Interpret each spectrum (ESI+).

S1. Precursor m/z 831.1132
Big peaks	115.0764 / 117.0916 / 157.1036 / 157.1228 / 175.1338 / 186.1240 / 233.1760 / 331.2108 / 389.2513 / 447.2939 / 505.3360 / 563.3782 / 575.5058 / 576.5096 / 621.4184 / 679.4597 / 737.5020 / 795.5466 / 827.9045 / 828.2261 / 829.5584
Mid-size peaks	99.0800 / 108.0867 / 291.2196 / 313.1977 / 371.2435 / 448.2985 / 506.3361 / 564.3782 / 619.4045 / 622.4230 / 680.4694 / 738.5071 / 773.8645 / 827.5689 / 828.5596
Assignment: Small ions: 157.1228 C9H17O2+, 117.0916 C6H13O2+, 115.0764 C6H11O2+. Observed at 10.6 min.

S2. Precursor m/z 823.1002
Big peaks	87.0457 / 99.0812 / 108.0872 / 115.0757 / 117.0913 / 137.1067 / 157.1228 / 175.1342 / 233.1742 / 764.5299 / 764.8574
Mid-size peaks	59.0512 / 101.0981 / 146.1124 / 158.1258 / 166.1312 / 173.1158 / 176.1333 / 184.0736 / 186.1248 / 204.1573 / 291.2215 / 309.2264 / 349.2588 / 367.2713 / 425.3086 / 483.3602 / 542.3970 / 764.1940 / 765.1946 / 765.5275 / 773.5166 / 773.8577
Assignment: Small ions: 157.1228 C9H17O2+, 117.0913 C6H13O2+, 115.0757 C6H11O2+, 99.0812 C6H11O+. Observed at 10.5 min.

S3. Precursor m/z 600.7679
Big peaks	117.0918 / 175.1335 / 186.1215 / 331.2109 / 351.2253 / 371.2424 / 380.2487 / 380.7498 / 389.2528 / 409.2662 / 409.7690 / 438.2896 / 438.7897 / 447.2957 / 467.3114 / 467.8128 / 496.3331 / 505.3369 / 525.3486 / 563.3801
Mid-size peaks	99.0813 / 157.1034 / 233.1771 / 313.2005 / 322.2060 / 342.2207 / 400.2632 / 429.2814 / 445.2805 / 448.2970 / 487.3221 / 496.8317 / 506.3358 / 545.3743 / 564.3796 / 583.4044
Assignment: Small ions: 117.0918 C6H13O2+, 99.0813 C6H11O+. Observed at 11.0 min.

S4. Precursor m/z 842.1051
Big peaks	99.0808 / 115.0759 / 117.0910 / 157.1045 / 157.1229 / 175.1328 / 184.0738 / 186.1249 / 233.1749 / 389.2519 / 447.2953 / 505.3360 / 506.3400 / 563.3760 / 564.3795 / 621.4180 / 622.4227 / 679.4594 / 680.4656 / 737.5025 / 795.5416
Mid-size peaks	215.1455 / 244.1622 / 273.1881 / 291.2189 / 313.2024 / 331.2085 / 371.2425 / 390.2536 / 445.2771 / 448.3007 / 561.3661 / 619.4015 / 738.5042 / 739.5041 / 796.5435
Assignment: Small ions: 157.1229 C9H17O2+, 115.0759 C6H11O2+, 99.0808 C6H11O+. Observed at 10.5 min.

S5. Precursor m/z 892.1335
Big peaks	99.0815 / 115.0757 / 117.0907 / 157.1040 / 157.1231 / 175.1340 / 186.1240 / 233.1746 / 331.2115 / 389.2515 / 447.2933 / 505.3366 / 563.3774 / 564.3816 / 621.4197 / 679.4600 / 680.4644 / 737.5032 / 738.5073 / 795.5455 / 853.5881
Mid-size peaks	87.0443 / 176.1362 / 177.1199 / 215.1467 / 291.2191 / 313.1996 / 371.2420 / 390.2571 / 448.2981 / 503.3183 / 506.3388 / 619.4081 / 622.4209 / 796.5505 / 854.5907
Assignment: Small ions: 157.1231 C9H17O2+, 115.0757 C6H11O2+, 87.0443 C4H7O2+. Observed at 11.0 min.

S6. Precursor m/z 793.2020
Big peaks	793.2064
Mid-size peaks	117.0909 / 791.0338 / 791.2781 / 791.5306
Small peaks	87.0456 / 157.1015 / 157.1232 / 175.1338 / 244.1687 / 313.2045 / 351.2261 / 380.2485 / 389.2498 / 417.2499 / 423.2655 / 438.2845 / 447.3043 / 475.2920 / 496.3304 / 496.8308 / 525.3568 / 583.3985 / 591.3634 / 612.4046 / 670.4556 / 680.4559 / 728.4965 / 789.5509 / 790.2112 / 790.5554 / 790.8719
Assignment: Small ions: 157.1232 C9H17O2+, 157.1015 C12H13+. Observed at 11.3 min.

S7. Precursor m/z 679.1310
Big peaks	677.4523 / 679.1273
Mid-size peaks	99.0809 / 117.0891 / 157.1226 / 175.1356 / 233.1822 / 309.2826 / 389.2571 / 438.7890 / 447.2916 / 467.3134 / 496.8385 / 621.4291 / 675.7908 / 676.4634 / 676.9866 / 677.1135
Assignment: Small ions: 157.1226 C9H17O2+, 99.0809 C6H11O+. Observed at 11.6 min.

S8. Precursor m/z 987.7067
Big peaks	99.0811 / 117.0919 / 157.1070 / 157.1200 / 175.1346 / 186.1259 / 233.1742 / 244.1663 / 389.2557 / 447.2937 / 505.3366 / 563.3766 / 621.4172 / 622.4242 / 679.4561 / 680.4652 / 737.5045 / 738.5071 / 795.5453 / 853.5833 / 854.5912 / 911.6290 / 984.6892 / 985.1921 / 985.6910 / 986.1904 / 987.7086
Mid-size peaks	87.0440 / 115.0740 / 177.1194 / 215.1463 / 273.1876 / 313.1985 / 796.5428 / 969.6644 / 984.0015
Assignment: Small ions: 117.0919 C6H13O2+, 99.0811 C6H11O+, 87.0440 C4H7O2+. Observed at 11.7 min.

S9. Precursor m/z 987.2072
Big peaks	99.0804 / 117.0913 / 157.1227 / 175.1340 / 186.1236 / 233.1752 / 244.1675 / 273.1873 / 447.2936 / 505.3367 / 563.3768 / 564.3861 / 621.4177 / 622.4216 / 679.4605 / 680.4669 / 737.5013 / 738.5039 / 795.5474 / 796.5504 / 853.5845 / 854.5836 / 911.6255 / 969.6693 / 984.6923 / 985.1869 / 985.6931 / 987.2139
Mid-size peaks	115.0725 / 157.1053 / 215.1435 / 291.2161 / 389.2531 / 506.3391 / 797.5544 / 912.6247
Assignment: Small ions: 157.1227 C9H17O2+, 117.0913 C6H13O2+. Observed at 11.7 min.

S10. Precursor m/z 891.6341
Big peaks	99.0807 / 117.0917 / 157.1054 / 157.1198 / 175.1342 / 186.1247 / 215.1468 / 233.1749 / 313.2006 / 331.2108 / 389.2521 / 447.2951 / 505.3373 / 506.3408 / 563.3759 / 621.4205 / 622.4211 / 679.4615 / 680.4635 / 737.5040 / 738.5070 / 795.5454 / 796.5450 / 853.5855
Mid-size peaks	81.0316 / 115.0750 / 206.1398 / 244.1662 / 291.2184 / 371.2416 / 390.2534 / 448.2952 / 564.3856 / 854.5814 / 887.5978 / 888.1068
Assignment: Small ions: 117.0917 C6H13O2+, 99.0807 C6H11O+. Observed at 11.0 min.

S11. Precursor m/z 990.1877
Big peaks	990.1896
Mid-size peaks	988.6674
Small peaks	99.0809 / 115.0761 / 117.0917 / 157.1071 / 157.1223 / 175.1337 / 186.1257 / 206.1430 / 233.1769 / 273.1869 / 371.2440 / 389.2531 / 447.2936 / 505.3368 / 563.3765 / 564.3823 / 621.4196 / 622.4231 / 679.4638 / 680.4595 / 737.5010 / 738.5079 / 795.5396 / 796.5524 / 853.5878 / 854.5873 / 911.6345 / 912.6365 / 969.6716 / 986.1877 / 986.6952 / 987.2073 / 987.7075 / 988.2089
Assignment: Small ions: 117.0917 C6H13O2+, 115.0761 C6H11O2+, 99.0809 C6H11O+. Observed at 11.7 min.

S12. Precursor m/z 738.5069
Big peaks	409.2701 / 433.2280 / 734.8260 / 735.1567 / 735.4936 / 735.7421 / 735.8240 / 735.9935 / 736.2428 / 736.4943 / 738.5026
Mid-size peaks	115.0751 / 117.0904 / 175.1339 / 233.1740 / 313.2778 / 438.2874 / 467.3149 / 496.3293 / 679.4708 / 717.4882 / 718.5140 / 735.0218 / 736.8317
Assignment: Tentative composition C39H74NNaO8P+. This scan alone may not settle the call. Much of the strong signal is not assigned to this ion. Observed at 12.7 min.

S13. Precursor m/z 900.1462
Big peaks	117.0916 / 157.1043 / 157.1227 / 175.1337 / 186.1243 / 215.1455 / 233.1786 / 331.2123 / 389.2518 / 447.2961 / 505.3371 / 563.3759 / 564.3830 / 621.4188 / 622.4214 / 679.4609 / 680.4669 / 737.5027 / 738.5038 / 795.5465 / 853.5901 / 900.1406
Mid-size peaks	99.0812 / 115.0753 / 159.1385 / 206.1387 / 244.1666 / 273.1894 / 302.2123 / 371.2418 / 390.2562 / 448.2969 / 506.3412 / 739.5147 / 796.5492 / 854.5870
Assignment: Small ions: 159.1385 C9H19O2+, 157.1227 C9H17O2+, 117.0916 C6H13O2+, 99.0812 C6H11O+. Observed at 11.0 min.

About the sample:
Source given for the study: food metagenome
MS platform: maXis
Extract: ethanol-water
Method: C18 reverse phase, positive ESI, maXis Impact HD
Material: food
Study: GFOP - Food - Plate1-26;28
Repository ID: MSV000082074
